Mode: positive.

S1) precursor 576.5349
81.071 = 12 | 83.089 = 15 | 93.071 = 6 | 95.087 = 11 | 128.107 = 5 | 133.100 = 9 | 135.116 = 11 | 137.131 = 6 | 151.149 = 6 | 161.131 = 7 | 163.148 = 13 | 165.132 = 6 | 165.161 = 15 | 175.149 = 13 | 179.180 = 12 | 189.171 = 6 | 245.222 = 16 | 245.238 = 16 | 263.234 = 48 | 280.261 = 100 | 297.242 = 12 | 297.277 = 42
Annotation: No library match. Ranked ion formulas (unconfirmed): C37H70NO3+ (77% of fragment height). If C37H70NO3+: assigned ions: 297.277 C19H37O2+, 297.242 C18H33O3+, 280.261 C18H34NO+, 263.234 C18H31O+, 179.180 C13H23+, 175.149 C13H19+, 163.148 C12H19+, 161.131 C12H17+, 151.149 C11H19+, 137.131 C10H17+, 135.116 C10H15+, 133.100 C10H13+, 128.107 C7H14NO+, 95.087 C7H11+, 93.071 C7H9+, 81.071 C6H9+. Observed at 8.3 min.

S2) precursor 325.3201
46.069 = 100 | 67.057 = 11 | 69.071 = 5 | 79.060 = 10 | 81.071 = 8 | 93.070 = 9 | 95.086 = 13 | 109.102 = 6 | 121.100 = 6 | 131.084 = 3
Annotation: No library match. No confident formula. Low-mass fragments fit 109.102 C8H13+, 95.086 C7H11+, 93.070 C7H9+, 81.071 C6H9+. Observed at 8.3 min.

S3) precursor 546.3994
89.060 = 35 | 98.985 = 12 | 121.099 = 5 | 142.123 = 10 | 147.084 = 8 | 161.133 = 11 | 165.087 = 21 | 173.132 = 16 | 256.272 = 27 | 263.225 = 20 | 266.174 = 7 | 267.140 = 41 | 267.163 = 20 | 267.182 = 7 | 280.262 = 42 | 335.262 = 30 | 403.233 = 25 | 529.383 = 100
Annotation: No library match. No confident formula. Low-mass fragments fit 161.133 C12H17+, 89.060 C4H9O2+. Often a marker: 89.060 (polyethylene glycol unit); isomers are possible. Observed at 8.4 min.

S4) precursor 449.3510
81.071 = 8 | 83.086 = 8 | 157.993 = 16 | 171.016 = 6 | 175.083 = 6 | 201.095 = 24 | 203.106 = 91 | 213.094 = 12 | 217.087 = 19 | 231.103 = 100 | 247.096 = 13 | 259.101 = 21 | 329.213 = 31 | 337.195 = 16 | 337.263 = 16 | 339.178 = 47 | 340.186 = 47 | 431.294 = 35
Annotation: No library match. No confident formula. Low-mass fragments fit 83.086 C6H11+, 81.071 C6H9+. Observed at 8.4 min.

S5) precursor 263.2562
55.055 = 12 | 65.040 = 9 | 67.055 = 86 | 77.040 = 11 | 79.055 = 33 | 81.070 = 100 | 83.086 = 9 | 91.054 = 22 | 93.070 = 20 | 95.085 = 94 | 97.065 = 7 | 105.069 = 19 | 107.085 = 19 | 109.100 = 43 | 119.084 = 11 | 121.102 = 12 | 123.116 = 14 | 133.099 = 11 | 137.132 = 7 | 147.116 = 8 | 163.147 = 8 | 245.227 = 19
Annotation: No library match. No confident formula. Low-mass fragments fit 55.055 C4H7+. Observed at 8.4 min.

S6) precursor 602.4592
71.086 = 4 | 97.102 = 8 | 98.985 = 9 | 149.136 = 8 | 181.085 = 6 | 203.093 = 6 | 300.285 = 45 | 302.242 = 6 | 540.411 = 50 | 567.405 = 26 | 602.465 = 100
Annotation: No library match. No confident formula. Low-mass fragments fit 97.102 C7H13+, 71.086 C5H11+. Observed at 8.4 min.

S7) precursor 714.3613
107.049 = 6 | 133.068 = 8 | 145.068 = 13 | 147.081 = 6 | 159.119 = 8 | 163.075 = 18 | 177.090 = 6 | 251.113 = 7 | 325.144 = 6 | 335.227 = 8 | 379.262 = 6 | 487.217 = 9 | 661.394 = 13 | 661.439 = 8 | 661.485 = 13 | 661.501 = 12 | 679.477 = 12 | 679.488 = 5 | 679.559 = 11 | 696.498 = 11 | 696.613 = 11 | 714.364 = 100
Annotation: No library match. No confident formula. Observed at 8.6 min.

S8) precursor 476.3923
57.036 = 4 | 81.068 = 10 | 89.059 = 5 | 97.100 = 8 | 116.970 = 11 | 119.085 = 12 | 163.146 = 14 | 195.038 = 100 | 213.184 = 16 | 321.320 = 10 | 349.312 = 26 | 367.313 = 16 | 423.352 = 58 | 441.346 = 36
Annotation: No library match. No confident formula. Low-mass fragments fit 97.100 C7H13+, 89.059 C4H9O2+. Observed at 8.8 min.

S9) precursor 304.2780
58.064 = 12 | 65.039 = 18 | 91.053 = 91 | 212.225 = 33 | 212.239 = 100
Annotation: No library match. Ranked ion formulas (unconfirmed): C19H34N3+ (100% of fragment height). Low-mass fragments fit 65.039 C5H5+, 58.064 C3H8N+. Observed at 8.9 min.

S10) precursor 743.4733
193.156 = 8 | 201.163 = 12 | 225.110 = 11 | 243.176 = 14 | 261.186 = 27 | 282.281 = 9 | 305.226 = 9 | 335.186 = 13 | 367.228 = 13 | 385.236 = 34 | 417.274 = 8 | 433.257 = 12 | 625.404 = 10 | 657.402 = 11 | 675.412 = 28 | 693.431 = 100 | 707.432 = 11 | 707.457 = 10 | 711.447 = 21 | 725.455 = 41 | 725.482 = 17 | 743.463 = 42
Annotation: Ion formula probably C43H67O10+. Observed at 9.0 min.
Fragment ions: m/z 201.163 C15H21+ | m/z 225.110 C12H17O4+ | m/z 243.176 C17H23O+ | m/z 261.186 C17H25O2+ | m/z 305.226 C23H29+ | m/z 335.186 C19H27O5+ | m/z 367.228 C24H31O3+ | m/z 385.236 C24H33O4+ | m/z 417.274 C29H37O2+ | m/z 433.257 C25H37O6+ | m/z 625.404 C38H57O7+ | m/z 657.402 C38H57O9+ (C5H10O lost) | m/z 675.412 C38H59O10+ (C5H8 lost) | m/z 693.431 C42H61O8+ (CH6O2 lost) | m/z 707.457 C43H63O8+ (2 H2O lost) | m/z 711.447 C42H63O9+ (CH4O lost) | m/z 725.455 C43H65O9+ (H2O lost)
Structure candidates for C43H66O10 [M+H]+, most likely first: Nyalolide, COC(=O)C12CC(=O)C(C(C)C)CC(=O)C(C)CCCC(C)CC(=O)C1CC(C)=C1CC(OC(C)=O)C(C)(O)C3CCC(C)(O)C(CCC(C)=CC12)O3 (0.14) | C=C1CC2CCC34CCC(O3)C3(C)OC5CCC(CC(=O)CC6C(CC7OC(CCC1O2)CC(C)C7=C)OC(CC(O)CC)C6C)OC5C(O4)C3OC (0.10) | COC(=O)C12CC(=O)C(C(C)C)CC(=O)C(C)CCCC(C)CC(=O)C1CC(C)=C1C(O)CC(C)(O)C3CCC(C)(OC(C)=O)C(CCC(C)=CC12)O3 (0.04) | not listed (0.72)

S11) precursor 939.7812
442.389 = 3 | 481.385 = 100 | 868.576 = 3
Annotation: Ion formula probably C63H103O5+. Observed at 9.2 min.

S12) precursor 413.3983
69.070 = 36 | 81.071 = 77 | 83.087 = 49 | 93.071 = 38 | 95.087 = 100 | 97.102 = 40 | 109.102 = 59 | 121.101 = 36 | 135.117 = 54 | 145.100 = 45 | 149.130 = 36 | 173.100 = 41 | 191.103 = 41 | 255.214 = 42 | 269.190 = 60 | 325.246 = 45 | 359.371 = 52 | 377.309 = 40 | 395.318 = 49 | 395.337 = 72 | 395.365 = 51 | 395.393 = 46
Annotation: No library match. No confident formula. Low-mass fragments fit 135.117 C10H15+, 109.102 C8H13+, 97.102 C7H13+, 95.087 C7H11+, 93.071 C7H9+, 83.087 C6H11+, 81.071 C6H9+, 69.070 C5H9+. Observed at 9.2 min.

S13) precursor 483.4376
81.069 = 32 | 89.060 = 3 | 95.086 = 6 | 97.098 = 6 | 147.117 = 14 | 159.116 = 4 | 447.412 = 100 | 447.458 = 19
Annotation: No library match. No confident formula. Mass differences fit HCl to 447.458. Low-mass fragments fit 147.117 C11H15+, 95.086 C7H11+. Observed at 9.3 min.

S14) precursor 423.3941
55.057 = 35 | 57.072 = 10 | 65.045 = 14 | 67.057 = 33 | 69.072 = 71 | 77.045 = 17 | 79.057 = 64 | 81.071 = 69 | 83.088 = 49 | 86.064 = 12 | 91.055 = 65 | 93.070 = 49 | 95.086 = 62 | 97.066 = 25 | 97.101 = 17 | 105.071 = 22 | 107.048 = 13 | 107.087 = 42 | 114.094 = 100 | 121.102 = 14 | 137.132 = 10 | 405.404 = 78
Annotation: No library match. No confident formula. Low-mass fragments fit 121.102 C9H13+, 97.101 C7H13+, 95.086 C7H11+, 81.071 C6H9+. Observed at 9.4 min.

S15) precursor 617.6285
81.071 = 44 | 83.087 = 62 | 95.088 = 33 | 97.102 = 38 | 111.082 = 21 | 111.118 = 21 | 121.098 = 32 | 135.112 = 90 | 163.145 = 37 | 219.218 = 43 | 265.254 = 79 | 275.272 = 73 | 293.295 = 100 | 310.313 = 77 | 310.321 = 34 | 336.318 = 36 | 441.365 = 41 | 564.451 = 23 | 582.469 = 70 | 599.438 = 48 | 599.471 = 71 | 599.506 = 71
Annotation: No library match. No confident formula. Low-mass fragments fit 111.118 C8H15+, 97.102 C7H13+, 83.087 C6H11+, 81.071 C6H9+. Observed at 9.4 min.

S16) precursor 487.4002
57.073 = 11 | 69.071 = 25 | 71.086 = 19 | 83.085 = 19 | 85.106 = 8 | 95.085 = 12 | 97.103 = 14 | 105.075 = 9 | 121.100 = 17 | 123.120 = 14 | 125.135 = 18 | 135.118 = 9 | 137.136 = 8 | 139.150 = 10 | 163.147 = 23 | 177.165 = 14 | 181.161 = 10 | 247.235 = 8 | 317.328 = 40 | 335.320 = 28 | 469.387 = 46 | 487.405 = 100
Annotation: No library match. Ranked ion formulas (unconfirmed): C29H51N4O2+ (70% of fragment height). Mass differences fit H2O to 469.387. Low-mass fragments fit 135.118 C10H15+, 83.085 C6H11+, 71.086 C5H11+, 69.071 C5H9+. Observed at 9.5 min.

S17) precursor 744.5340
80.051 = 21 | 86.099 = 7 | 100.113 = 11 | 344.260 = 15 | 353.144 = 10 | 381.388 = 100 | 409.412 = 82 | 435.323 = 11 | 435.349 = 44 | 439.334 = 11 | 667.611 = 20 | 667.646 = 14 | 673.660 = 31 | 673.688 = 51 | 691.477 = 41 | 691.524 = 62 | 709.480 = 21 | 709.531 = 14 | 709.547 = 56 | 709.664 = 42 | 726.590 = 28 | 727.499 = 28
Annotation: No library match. No confident formula. Low-mass fragments fit 100.113 C6H14N+, 80.051 C5H6N+. Observed at 9.5 min.

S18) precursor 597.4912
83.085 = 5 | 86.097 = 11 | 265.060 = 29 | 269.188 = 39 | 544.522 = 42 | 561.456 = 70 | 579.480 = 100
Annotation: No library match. No confident formula. Mass differences fit H2O to 579.480. Low-mass fragments fit 86.097 C5H12N+, 83.085 C6H11+. Observed at 9.5 min.

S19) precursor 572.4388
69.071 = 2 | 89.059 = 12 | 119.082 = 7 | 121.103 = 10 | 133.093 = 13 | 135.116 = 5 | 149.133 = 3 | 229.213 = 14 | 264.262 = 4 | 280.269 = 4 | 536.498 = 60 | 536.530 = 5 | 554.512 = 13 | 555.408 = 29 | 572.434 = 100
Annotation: Ion formula probably C28H62NO10+. This spectrum alone may not be enough to confirm it. Observed at 9.7 min.

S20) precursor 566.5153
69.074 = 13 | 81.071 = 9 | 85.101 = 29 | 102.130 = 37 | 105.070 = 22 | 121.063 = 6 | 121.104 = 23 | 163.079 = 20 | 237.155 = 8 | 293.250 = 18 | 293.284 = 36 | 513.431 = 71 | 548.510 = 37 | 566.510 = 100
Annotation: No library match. No confident formula. Low-mass fragments fit 85.101 C6H13+, 81.071 C6H9+. Observed at 9.7 min.

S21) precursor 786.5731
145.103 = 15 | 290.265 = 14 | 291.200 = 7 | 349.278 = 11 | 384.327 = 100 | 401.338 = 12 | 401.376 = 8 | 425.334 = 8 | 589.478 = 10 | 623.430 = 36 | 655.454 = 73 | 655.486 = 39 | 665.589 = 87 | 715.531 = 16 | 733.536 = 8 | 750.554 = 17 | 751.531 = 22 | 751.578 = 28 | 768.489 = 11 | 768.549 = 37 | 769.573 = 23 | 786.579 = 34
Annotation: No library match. No confident formula. Mass differences fit H2O + NH3 to 751.531, 2 H2O to 750.554. Observed at 9.7 min.

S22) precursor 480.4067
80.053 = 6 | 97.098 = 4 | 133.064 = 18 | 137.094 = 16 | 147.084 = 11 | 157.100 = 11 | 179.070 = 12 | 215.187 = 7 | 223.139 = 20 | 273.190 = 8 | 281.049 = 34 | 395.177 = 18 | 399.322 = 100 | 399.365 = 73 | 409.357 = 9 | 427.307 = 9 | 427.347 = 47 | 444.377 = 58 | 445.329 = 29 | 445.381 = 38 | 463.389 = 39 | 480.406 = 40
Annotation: Ion formula probably C29H54NO4+. A better scan would help confirm this. Observed at 9.7 min.

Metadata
Source given for the study: unidentified soil organisms
MS platform: TripleTOF 5600
Sample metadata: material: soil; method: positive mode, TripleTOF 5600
Project: Nitrogen deposition soil samples
